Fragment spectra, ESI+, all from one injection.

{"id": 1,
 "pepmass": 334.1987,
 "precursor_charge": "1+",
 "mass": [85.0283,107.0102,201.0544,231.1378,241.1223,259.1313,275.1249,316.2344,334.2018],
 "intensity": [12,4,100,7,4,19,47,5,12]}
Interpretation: Ion formula probably C17H29NNaO4+. This ion alone may not settle the call. RT = 12.0 min

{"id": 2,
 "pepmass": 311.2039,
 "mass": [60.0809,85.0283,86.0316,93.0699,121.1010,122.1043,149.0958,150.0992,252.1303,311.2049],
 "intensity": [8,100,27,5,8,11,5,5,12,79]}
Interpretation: Losses from the precursor: C3H9N to 252.1303. Low-mass fragments fit 149.0958 C10H13O+, 121.1010 C9H13+, 85.0283 C4H5O2+, 60.0809 C3H10N+. Possible markers: 85.0283 (the acylcarnitine marker). No formula scored well. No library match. RT = 12.0 min

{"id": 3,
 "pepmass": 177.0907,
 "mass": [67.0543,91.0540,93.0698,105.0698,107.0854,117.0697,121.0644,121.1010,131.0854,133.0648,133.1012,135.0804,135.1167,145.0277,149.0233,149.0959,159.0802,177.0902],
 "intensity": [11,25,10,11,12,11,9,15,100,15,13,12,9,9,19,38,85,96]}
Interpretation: The ion is C11H13O2+. This scan alone may not settle the call. RT = 12.0 min.
Fragment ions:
- 67.0543 = C5H7+
- 91.0540 = C7H7+
- 93.0698 = C7H9+
- 105.0698 = C8H9+
- 107.0854 = C8H11+
- 117.0697 = C9H9+
- 121.0644 = C8H9O+
- 121.1010 = C9H13+
- 131.0854 = C10H11+
- 133.0648 = C9H9O+
- 133.1012 = C10H13+
- 135.0804 = C9H11O+
- 149.0959 = C10H13O+
- 159.0802 = C11H11O+
- 177.0902 = C11H13O2+ precursor

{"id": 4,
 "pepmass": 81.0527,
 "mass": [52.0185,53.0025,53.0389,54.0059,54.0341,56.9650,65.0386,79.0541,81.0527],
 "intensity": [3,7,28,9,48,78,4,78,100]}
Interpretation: No formula scored well. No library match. RT = 12.0 min

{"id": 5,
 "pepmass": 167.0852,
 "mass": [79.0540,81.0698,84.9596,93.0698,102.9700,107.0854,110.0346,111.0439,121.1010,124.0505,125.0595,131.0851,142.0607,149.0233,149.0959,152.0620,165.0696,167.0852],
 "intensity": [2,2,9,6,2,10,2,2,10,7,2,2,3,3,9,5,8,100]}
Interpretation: Ion formula probably C13H11+. RT = 12.1 min

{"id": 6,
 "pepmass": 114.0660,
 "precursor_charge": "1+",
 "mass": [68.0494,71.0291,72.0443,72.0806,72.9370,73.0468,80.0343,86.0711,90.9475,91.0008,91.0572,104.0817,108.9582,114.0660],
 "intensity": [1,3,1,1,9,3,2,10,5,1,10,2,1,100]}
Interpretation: Ion formula probably C4H8N3O+. This spectrum alone may not be enough to confirm it. RT = 12.1 min

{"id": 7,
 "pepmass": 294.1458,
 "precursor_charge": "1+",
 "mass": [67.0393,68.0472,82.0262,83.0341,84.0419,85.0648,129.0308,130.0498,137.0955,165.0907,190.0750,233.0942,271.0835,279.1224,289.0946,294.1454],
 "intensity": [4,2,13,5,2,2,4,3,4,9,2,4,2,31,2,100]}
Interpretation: Ion formula probably C17H21NNaO2+. RT = 12.1 min.
Fragment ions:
- 68.0472 = C2H7NNa+
- 82.0262 = C2H5NNaO+
- 84.0419 = C2H7NNaO+
- 85.0648 = C5H9O+
- 129.0308 = C7H6NaO+
- 137.0955 = C9H13O+
- 165.0907 = C10H13O2+
- 233.0942 = C15H14NaO+
- 279.1224 = C16H18NNaO2+•
- 294.1454 = C17H21NNaO2+ precursor

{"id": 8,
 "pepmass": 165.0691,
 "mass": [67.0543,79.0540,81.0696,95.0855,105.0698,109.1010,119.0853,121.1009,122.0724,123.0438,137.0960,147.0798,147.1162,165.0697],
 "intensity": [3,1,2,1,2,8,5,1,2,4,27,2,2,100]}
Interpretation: No formula scored well. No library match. RT = 12.1 min

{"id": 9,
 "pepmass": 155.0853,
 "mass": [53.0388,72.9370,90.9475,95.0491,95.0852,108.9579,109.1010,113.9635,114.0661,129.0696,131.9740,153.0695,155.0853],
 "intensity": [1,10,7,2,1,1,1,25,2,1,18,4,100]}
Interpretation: The ion is C12H11+. May be an in-source fragment. RT = 12.2 min

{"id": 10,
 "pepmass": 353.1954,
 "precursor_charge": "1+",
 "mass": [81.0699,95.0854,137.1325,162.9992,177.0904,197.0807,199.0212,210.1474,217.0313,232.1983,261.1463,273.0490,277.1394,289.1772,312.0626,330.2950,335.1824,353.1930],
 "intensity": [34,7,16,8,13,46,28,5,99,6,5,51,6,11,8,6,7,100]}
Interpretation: Low-mass fragments fit 137.1325 C10H17+, 95.0854 C7H11+, 81.0699 C6H9+. No formula scored well. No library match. RT = 12.2 min

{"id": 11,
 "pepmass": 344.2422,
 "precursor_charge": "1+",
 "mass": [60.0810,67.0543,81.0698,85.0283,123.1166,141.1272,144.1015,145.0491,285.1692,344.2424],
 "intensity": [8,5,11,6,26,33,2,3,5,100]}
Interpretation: Ion C18H34NO5+, likely [M+H]+ of C18H33NO5; structure open. RT = 12.2 min.
Fragment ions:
- 60.0810 = C3H10N+
- 67.0543 = C5H7+
- 81.0698 = C6H9+
- 85.0283 = C4H5O2+
- 123.1166 = C9H15+
- 141.1272 = C9H17O+
- 144.1015 = C7H14NO2+
- 145.0491 = C6H9O4+
- 285.1692 = C15H25O5+
- 344.2424 = C18H34NO5+ precursor

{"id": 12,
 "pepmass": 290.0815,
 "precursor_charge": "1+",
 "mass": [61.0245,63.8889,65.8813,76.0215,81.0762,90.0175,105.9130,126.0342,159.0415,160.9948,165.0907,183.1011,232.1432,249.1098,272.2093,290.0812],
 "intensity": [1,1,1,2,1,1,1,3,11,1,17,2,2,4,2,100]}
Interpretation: Ion formula probably C13H17NNaO3S+. RT = 12.2 min.
Fragment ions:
- 76.0215 = C2H6NS+
- 90.0175 = C2H4NO3+
- 159.0415 = C8H8NaO2+
- 165.0907 = C10H13O2+
- 183.1011 = C10H15O3+
- 290.0812 = C13H17NNaO3S+ precursor

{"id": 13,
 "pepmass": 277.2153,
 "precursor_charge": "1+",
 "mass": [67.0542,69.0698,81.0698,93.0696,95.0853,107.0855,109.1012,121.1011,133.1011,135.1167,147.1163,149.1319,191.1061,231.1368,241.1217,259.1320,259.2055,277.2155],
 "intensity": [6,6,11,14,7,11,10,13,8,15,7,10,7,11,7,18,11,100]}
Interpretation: The ion is C18H29O2+. RT = 12.3 min.
Fragment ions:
- 67.0542 = C5H7+
- 69.0698 = C5H9+
- 81.0698 = C6H9+
- 93.0696 = C7H9+
- 95.0853 = C7H11+
- 107.0855 = C8H11+
- 109.1012 = C8H13+
- 121.1011 = C9H13+
- 133.1011 = C10H13+
- 135.1167 = C10H15+
- 147.1163 = C11H15+
- 149.1319 = C11H17+
- 191.1061 = C12H15O2+
- 259.2055 = C18H27O+
- 277.2155 = C18H29O2+ precursor

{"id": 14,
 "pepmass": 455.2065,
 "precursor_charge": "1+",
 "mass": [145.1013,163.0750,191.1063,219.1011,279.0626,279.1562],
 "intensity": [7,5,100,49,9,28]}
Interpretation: Low-mass fragments fit 145.1013 C11H13+. No formula scored well. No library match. RT = 12.3 min

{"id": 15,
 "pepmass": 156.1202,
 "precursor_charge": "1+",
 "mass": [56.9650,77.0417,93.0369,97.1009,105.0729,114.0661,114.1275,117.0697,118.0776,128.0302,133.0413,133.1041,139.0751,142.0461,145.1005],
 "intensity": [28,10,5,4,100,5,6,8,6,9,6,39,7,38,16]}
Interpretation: No formula scored well. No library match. RT = 12.3 min

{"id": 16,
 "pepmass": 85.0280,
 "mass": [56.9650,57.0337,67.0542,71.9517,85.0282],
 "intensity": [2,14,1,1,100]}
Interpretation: Ion C4H5O2+, likely [M+H]+ of C4H4O2; structure open. This scan alone may not settle the call. RT = 12.3 min.
Fragment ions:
- 57.0337 = C3H5O+
- 85.0282 = C4H5O2+ precursor

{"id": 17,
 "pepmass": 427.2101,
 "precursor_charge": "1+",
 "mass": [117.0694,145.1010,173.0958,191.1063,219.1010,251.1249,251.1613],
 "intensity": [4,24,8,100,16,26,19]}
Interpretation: Ion formula probably C25H31O6+. RT = 12.3 min.
Fragment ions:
- 117.0694 = C9H9+
- 145.1010 = C11H13+
- 173.0958 = C12H13O+
- 191.1063 = C12H15O2+
- 219.1010 = C13H15O3+

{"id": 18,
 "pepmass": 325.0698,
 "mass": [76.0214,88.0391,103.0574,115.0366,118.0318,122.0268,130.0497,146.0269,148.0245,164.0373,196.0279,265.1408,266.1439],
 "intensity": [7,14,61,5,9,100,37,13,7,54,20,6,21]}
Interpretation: [M+H]+ of C11H20N2O3S3; best candidate, uncertain: CSCCCCNC(=S)SCC(NC(C)=O)C(=O)O. RT = 12.3 min.
Fragment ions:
- 76.0214 = C2H6NS+
- 88.0391 = C3H6NO2+
- 103.0574 = C5H11S+
- 118.0318 = C4H8NOS+
- 122.0268 = C3H8NO2S+
- 130.0497 = C5H8NO3+
- 146.0269 = C5H8NO2S+
- 148.0245 = C5H10NS2+
- 164.0373 = C5H10NO3S+
- 196.0279 = C6H14NS3+
Candidates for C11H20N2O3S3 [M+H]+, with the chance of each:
- CSCCCCNC(=S)SCC(NC(C)=O)C(=O)O (63%)
- something else (37%)

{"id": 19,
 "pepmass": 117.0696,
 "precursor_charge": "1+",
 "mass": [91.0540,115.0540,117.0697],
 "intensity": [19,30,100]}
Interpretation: The ion is C9H9+. RT = 12.3 min

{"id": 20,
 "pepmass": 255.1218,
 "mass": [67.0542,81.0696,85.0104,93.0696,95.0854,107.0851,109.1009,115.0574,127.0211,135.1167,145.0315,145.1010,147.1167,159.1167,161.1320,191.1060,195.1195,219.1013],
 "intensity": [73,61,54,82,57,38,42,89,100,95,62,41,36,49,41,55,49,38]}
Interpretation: Losses from the precursor: 2 H2O to 219.1013, CH2O2 + H2O to 191.1060, C6H10O5 to 93.0696. Low-mass fragments fit 147.1167 C11H15+, 145.1010 C11H13+, 135.1167 C10H15+, 109.1009 C8H13+, 107.0851 C8H11+, 95.0854 C7H11+, 93.0696 C7H9+, 81.0696 C6H9+, 67.0542 C5H7+. No formula scored well. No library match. RT = 12.3 min

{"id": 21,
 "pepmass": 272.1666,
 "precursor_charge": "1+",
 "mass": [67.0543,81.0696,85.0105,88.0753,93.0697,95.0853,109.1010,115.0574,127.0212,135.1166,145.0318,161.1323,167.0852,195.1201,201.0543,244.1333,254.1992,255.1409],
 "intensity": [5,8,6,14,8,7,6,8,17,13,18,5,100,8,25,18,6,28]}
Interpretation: Losses from the precursor: NH3 to 255.1409. Low-mass fragments fit 135.1166 C10H15+, 109.1010 C8H13+, 95.0853 C7H11+, 93.0697 C7H9+, 88.0753 C4H10NO+, 81.0696 C6H9+, 67.0543 C5H7+. No formula scored well. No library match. RT = 12.3 min

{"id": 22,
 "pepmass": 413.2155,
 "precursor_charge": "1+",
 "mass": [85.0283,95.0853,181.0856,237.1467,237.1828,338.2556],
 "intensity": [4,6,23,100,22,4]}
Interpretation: Losses from the precursor: C6H8O6 to 237.1828. Low-mass fragments fit 95.0853 C7H11+. No formula scored well. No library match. RT = 12.4 min

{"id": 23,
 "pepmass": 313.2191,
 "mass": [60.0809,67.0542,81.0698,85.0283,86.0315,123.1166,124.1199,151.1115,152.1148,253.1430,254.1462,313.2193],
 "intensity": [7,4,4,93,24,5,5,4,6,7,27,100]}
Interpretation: Losses from the precursor: C3H9N to 254.1462. Low-mass fragments fit 123.1166 C9H15+, 85.0283 C4H5O2+, 60.0809 C3H10N+. Possible markers: 85.0283 (the acylcarnitine marker). No formula scored well. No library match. RT = 12.4 min

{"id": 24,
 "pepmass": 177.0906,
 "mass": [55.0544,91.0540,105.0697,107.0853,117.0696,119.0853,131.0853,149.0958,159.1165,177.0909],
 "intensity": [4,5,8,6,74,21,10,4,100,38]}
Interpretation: The ion is C11H13O2+. RT = 12.4 min

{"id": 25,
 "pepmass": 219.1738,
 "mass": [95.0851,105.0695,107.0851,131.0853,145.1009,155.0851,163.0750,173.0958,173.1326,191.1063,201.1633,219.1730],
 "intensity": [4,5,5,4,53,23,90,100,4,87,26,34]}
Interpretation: The ion is C15H23O+. RT = 12.4 min

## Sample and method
Organism or sample type: Homo sapiens
Material: urine
Treatment: nonsmokers
Method: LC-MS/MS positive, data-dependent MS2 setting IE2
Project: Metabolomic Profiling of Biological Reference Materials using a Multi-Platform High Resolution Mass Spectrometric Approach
